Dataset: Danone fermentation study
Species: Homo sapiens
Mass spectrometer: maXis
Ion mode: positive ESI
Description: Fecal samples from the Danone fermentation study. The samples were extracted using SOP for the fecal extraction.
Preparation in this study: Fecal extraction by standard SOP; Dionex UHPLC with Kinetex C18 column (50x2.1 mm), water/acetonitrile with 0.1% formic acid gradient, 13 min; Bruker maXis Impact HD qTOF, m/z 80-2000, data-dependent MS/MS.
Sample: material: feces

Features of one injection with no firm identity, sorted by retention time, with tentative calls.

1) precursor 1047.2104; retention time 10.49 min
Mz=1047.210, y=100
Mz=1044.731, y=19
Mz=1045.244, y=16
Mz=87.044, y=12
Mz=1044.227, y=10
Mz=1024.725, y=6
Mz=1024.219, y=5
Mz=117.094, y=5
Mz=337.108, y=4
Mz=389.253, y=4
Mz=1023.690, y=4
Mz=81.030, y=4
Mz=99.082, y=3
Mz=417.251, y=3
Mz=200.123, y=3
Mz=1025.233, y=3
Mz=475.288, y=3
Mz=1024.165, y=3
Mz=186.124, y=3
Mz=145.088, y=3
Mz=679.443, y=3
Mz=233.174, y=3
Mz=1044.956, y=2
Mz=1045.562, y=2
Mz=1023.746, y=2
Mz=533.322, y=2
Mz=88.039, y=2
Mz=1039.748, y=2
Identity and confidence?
By mass alone: 88.039 C3H6NO2+, 87.044 C4H7O2+.

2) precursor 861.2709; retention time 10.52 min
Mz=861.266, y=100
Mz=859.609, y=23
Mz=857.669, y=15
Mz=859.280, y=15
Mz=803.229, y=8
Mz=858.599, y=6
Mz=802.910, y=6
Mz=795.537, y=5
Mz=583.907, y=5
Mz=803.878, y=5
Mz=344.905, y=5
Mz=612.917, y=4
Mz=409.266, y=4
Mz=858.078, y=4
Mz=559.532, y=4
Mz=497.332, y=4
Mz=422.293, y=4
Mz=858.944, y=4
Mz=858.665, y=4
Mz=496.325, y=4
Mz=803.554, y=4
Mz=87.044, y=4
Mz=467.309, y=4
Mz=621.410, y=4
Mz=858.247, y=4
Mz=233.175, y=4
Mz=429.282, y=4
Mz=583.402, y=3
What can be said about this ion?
By mass alone: 87.044 C4H7O2+.

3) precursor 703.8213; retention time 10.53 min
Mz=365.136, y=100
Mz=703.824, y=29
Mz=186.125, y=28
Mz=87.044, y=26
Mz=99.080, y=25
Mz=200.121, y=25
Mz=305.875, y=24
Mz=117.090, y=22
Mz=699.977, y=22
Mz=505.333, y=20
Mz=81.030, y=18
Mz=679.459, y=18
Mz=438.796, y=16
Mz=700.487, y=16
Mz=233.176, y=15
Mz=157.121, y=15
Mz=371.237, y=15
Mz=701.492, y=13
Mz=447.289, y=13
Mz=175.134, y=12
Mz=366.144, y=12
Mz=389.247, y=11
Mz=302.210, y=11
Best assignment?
By mass alone: 99.080 C6H11O+, 87.044 C4H7O2+.

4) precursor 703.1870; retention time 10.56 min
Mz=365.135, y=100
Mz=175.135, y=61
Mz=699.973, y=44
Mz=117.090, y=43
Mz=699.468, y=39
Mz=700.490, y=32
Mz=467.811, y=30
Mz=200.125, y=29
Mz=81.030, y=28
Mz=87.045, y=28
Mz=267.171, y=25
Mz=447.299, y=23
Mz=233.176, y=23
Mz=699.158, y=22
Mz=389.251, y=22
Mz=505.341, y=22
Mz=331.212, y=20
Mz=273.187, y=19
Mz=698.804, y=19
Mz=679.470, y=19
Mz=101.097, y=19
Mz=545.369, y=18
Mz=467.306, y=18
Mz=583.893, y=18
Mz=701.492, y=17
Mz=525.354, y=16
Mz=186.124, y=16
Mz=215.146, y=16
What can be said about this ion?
By mass alone: 101.097 C6H13O+, 87.045 C4H7O2+.

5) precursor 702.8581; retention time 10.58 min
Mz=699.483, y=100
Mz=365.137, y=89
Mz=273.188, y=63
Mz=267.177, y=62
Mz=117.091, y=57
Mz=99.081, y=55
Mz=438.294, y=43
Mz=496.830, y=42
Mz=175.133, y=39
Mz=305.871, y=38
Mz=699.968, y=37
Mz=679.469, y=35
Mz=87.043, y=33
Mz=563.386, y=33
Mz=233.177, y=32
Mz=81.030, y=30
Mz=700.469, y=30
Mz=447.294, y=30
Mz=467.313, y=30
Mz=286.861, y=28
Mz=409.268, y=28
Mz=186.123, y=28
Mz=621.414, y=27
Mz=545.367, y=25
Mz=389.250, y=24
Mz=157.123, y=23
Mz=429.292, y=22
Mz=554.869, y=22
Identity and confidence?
By mass alone: 117.091 C6H13O2+, 99.081 C6H11O+.

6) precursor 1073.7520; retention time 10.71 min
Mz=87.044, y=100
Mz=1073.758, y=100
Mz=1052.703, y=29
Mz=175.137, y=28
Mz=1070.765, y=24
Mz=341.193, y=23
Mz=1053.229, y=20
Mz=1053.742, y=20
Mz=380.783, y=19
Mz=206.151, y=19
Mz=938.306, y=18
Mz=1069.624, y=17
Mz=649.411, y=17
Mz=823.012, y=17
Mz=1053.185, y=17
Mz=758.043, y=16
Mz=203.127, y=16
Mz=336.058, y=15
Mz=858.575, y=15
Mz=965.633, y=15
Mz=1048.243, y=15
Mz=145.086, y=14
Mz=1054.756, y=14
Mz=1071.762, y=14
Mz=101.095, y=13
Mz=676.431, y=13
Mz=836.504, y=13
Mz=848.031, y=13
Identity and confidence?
Mass differences fit HF to 1053.742. By mass alone: 145.086 C7H13O3+, 87.044 C4H7O2+.

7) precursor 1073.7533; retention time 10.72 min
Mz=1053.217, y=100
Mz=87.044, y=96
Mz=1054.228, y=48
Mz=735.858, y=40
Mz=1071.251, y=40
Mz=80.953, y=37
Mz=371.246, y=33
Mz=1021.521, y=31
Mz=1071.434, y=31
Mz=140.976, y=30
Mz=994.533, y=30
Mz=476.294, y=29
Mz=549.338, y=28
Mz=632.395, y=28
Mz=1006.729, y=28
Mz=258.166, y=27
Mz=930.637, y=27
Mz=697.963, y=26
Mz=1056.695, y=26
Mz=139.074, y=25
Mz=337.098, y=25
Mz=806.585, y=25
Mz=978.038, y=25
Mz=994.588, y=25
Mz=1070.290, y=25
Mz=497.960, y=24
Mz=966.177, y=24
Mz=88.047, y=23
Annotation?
By mass alone: 87.044 C4H7O2+.

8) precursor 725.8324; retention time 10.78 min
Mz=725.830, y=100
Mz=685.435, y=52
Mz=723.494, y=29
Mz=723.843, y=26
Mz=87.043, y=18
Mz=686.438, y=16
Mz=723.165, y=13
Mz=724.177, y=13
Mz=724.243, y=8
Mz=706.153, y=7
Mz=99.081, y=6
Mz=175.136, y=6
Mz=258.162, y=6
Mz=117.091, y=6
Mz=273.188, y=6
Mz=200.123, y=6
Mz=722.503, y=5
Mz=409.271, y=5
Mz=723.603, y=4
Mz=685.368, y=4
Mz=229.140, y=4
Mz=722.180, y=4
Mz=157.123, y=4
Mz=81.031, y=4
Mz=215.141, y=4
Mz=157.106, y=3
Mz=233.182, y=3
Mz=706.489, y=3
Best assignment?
By mass alone: 117.091 C6H13O2+, 99.081 C6H11O+, 87.043 C4H7O2+.
